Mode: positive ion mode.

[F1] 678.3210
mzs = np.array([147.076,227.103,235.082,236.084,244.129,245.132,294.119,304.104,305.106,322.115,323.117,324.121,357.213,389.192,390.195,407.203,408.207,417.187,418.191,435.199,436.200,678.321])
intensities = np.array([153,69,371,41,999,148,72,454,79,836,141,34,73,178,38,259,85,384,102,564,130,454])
ion = ["C5H11N2O3+","","","","","","","","","","","","","","","","","","","","","C29H44N9O10+ precursor"]
Assignment: Tentative composition C29H44N9O10+. Confidence 0.61. RT 2.6 min.

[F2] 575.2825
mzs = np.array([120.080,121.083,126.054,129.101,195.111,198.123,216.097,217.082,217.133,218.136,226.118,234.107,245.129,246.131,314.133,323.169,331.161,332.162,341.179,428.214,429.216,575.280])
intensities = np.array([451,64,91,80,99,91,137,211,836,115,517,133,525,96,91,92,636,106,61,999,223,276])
ion = ["C8H10N+","","C6H8NO2+","C6H13N2O+","","C9H16N3O2+","C8H14N3O4+","","C13H17N2O+","","C10H16N3O3+","C8H16N3O5+","C14H17N2O2+","","","","","","","","","C27H39N6O8+ precursor"]
Assignment: [M+H]+ of C27H38N6O8; probably NC(=O)CCC(NC(=O)C1CCCN1C(=O)C1CCCN1C(=O)C(N)Cc1ccccc1)C(=O)NC(CO)C(=O)O or a near isomer. Confidence 0.76. RT 2.7 min.
Structure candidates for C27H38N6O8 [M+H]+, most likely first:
  NC(=O)CCC(NC(=O)C1CCCN1C(=O)C1CCCN1C(=O)C(N)Cc1ccccc1)C(=O)NC(CO)C(=O)O: 0.76
  something else: 0.24

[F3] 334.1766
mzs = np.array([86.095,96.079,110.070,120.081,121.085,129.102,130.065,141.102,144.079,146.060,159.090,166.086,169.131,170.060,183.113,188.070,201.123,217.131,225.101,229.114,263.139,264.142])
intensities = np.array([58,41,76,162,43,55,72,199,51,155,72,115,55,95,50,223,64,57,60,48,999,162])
ion = ["C5H12N+","C6H10N+","C5H8N3+","C8H10N+","","C6H13N2O+","C9H8N+","C7H13N2O+","C10H10N+","C9H8NO+","C10H11N2+","C9H12NO2+","","C11H8NO+","C9H15N2O2+","C11H10NO2+","C9H17N2O3+","","C14H13N2O+","","C14H19N2O3+ loss of C3H5NO",""]
Assignment: Tentatively Ala-Pro-Phe, CC(N)C(=O)N1CCCC1C(=O)NC(Cc1ccccc1)C(=O)O or a related isomer (C17H23N3O4, [M+H]+). Confidence 0.62. RT 2.9 min.
Structure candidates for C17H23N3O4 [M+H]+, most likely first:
  Ala-Pro-Phe, CC(N)C(=O)N1CCCC1C(=O)NC(Cc1ccccc1)C(=O)O: 0.62
  something else: 0.38

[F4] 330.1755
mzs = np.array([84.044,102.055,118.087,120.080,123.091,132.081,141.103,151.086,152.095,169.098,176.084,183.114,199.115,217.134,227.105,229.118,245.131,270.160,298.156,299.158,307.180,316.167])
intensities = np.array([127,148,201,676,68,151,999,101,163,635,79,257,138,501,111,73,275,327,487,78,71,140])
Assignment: Low-mass fragments fit 118.087 C5H12NO2+, 102.055 C4H8NO2+. RT 3.6 min.

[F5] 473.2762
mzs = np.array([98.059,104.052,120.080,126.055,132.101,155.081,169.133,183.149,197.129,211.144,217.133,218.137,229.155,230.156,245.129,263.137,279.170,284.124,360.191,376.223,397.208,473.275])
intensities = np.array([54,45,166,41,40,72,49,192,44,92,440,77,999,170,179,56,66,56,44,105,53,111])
ion = ["","","C8H10N+","C6H8NO2+","","C7H11N2O2+","C9H17N2O+","C10H19N2O+","C10H17N2O2+","C11H19N2O2+","C13H17N2O+","","C11H21N2O3+","","C14H17N2O2+","","","C12H18N3O5+","C19H26N3O4+","C20H30N3O4+ loss of C5H7NO","","C25H37N4O5+ precursor"]
Assignment: C25H37N4O5+; most likely C25H36N4O5 as [M+H]+. No structure assigned. This scan alone may not settle the call. Confidence 0.88. RT 3.7 min.
Structure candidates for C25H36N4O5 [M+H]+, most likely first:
  CCC(C)C(NC(=O)C1CCCN1C(=O)C(Cc1ccccc1)NC(=O)C1CCCN1)C(=O)O (in silico): 0.15
  CC(C)CC(NC(=O)C1CCCN1C(=O)C(Cc1ccccc1)NC(=O)C1CCCN1)C(=O)O (in silico): 0.03
  something else: 0.82

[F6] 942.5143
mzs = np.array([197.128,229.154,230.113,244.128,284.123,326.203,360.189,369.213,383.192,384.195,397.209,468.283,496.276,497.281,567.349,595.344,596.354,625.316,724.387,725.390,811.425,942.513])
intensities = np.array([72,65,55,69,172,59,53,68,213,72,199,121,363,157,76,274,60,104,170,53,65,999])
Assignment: C42H72N9O15+; most likely C42H71N9O15 as [M+H]+. No structure assigned. Confidence 0.74. RT 3.7 min.

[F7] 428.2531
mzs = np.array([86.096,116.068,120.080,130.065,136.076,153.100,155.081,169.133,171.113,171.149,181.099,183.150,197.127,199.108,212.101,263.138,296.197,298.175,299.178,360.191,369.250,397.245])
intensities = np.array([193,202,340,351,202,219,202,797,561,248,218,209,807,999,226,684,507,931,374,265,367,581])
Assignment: Neutral losses: C5H8 to 360.191. Low-mass fragments fit 86.096 C5H12N+. Candidate ion formulas, none certain: C24H34N3O4+ 0.20. RT 4.0 min.

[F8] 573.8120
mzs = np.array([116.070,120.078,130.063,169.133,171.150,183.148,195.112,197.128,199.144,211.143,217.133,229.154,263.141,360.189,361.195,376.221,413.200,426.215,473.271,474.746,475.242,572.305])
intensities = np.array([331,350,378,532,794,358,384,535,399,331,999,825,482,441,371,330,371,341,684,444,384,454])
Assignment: Low-mass fragments fit 116.070 C5H10NO2+. RT 4.2 min.

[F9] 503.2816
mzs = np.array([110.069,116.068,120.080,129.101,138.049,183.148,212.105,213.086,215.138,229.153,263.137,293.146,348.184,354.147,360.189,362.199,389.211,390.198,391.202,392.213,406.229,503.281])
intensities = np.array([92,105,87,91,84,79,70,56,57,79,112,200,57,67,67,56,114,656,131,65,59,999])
ion = ["C3H9N3Na+","","","C6H13N2O+","","","","","","","","","","","","","C21H29N2O5+","","","C18H31N3NaO5+","","C24H40N4NaO6+ precursor"]
Assignment: Tentative composition C24H40N4NaO6+. Another ion of the same compound would help confirm this. Confidence 0.56. RT 4.2 min.

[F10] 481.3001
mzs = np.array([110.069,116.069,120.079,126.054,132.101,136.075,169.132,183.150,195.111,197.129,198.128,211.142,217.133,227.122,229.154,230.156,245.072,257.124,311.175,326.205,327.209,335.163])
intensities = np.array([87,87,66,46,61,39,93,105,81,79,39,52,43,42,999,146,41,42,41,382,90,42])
ion = ["","","C8H10N+","","","","C9H17N2O+","C10H19N2O+","","C10H17N2O2+","","C6H19N4O4+","C13H17N2O+","C7H19N2O6+","C11H21N2O3+","","C16H9N2O+","C10H17N4O4+","C14H23N4O4+","C16H28N3O4+","","C17H23N2O5+"]
Assignment: C24H41N4O6+; most likely C24H40N4O6 as [M+H]+. No structure assigned. This scan alone may not settle the call. Confidence 0.87. RT 4.2 min.

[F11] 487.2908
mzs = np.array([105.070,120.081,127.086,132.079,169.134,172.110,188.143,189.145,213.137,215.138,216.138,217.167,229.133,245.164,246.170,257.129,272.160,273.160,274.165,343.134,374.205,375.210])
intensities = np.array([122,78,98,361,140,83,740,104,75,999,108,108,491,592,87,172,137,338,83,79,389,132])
ion = ["C8H9+","C8H10N+","C6H11N2O+","C9H10N+","C9H17N2O+","C12H14N+","C13H18N+","","","C10H19N2O3+","C14H18NO+","C9H21N4O2+","C14H17N2O+","C15H21N2O+","","C15H17N2O2+","C12H22N3O4+","C16H21N2O2+","","","C20H28N3O4+",""]
Assignment: C26H39N4O5+; most likely C26H38N4O5 as [M+H]+. No structure assigned. Confidence 0.75. RT 4.3 min.

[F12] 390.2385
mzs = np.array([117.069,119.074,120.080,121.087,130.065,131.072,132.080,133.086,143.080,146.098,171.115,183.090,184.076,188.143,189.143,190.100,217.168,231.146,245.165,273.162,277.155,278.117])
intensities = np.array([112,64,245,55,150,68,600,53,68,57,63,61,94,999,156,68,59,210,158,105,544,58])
ion = ["C9H9+","","C8H10N+","C5H13O3+","C9H8N+","C6H11O3+","C9H10N+","","C6H11N2O2+","C10H12N+","C13H15+","","C12H10NO+","C13H18N+","","","","","C15H21N2O+","C16H21N2O2+","C15H21N2O3+","C13H16N3O4+"]
Assignment: Tentative composition C21H32N3O4+. Confidence 0.78. RT 4.3 min.

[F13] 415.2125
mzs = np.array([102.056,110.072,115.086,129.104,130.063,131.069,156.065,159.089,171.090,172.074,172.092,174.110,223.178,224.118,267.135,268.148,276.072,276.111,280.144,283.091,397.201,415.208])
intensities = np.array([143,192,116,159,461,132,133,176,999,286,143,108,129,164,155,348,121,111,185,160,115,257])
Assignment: Neutral losses: H2O to 397.201. Low-mass fragments fit 115.086 C5H11N2O+, 102.056 C4H8NO2+. RT 4.6 min.

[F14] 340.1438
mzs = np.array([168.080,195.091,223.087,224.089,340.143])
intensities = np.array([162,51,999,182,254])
ion = ["C12H10N+","C13H11N2+","C14H11N2O+","","C22H18N3O+ precursor"]
Assignment: Tentative composition C22H18N3O+. Confidence 0.65. RT 4.7 min.
Structure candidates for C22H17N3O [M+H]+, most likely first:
  Lysiformine, Oc1cnc(Cc2c[nH]c3ccccc23)cc1-c1c[nH]c2ccccc12: 0.46
  something else: 0.54

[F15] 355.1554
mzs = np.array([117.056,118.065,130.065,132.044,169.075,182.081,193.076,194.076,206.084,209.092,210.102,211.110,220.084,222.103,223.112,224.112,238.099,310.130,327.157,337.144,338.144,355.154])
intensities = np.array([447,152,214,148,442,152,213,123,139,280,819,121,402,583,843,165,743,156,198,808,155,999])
ion = ["","C8H8N+","C9H8N+","C8H6NO+","C11H9N2+","","C13H9N2+","","","","C13H12N3+","","","C14H12N3+","C16H15O+","","C14H12N3O+","","C21H19N4+ loss of CO","C22H17N4+ loss of H2O","","C22H19N4O+ precursor"]
Assignment: C22H19N4O+; most likely C22H18N4O as [M+H]+. No structure assigned. Confidence 0.88. RT 5.0 min.

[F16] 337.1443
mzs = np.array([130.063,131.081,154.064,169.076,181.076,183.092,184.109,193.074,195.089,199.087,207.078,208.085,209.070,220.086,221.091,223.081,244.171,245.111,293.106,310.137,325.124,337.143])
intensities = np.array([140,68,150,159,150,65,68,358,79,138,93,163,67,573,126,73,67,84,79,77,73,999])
ion = ["","","C11H8N+","C11H9N2+","C12H9N2+","C12H11N2+","","C13H9N2+","","","","C13H10N3+","","C14H10N3+","","","","","C21H13N2+ loss of CH4N2","C21H16N3+ loss of HCN","","C22H17N4+ precursor"]
Assignment: C22H17N4+; most likely C22H16N4 as [M+H]+. No structure assigned. This scan alone may not settle the call. Confidence 0.87. RT 5.0 min.

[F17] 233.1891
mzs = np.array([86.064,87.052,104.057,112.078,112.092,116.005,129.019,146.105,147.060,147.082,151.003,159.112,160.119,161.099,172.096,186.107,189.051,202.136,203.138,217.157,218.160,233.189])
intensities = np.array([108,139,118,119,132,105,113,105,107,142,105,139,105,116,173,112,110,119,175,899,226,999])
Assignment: The ion is C16H25O+. This scan alone may not settle the call. Some main peaks are unassigned, so the spectrum may be mixed. RT 5.2 min.

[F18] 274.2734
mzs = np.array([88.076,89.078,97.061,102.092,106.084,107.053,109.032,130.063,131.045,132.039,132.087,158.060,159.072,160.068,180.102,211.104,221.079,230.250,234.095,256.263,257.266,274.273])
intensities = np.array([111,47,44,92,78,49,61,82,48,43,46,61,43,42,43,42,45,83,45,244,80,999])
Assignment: Tentative composition C16H36NO2+. RT 5.3 min.

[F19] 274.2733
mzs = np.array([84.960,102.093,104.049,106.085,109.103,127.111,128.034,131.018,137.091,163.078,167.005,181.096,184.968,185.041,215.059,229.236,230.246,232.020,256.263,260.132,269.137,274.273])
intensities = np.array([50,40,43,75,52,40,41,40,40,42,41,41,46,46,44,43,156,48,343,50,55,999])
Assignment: Tentative composition C16H36NO2+. RT 5.3 min.

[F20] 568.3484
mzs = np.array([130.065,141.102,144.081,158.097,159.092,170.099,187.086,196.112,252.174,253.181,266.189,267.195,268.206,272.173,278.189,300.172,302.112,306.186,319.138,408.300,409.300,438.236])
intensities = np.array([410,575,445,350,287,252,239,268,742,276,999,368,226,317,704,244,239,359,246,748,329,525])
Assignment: Not annotated. RT 5.4 min.

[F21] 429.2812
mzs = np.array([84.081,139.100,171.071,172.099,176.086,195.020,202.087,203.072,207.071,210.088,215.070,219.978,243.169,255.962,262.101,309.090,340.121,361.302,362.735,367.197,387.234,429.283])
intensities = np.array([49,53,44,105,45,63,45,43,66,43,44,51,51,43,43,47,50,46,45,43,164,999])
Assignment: Neutral losses: C3H6 to 387.234. Low-mass fragments fit 84.081 C5H10N+. RT 5.6 min.

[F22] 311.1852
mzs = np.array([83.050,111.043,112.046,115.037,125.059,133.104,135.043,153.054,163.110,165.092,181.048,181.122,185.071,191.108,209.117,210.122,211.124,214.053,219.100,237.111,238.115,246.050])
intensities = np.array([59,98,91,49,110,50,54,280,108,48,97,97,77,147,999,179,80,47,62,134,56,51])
ion = ["C5H7O+","C6H7O2+","","","C7H9O2+","","C8H7O2+","C8H9O3+","","C10H13O2+","C9H9O4+","C11H17O2+","","C12H15O2+","C12H17O3+","","","","","C13H17O4+ loss of C4H10O","",""]
Assignment: C17H27O5+; most likely C17H26O5 as [M+H]+. No structure assigned. Confidence 0.85. RT 5.6 min.

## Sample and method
Source given for the study: environmental samples
MS platform: maXis
Preparation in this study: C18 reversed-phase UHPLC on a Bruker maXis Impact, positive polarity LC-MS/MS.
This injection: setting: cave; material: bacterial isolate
Dataset: Cave Bacteria Metabolic Profiling
